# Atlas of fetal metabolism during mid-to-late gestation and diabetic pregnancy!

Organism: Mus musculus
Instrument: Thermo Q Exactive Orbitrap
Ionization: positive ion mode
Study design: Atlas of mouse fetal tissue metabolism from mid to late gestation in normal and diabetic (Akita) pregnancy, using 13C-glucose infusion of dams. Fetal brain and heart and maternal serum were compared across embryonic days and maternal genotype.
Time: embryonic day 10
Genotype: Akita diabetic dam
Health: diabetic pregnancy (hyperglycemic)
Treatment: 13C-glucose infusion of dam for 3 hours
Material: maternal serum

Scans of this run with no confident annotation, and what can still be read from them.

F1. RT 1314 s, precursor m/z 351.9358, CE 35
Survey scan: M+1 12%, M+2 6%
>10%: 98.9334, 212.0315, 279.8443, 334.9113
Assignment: Reads as inorganic or metal-containing ion. Confidence 0.65.

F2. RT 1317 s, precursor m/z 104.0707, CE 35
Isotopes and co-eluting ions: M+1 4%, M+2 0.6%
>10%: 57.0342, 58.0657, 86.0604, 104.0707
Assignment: [M+H]+ of C4H9NO2; best candidate, uncertain: 3-aminoisobutanoic acid, CC(CN)C(=O)O. Confidence 0.62.
Chance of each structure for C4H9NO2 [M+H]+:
- 3-aminoisobutanoic acid, CC(CN)C(=O)O, p=0.62
- not listed, p=0.38
Peaks:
- m/z 57.0342 C3H5O+ loss of CH5NO
- m/z 58.0657 C3H8N+ loss of CH2O2
- m/z 86.0604 C4H8NO+ loss of H2O
- m/z 104.0707 precursor

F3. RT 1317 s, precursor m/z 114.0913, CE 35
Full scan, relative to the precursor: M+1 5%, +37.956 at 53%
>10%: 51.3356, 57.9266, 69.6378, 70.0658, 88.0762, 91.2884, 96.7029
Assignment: Ion C6H12NO+, likely [M+H]+ of C6H11NO; structure open. Confidence 0.72.
Chance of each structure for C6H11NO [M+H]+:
- 2,4,5-trimethyl-2,5-dihydro-1,3-oxazole, CC1=NC(C)OC1C, p=0.11
- not listed, p=0.89
Peaks:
- m/z 70.0658 C4H8N+ loss of C2H4O
- m/z 88.0762 C4H10NO+ loss of C2H2
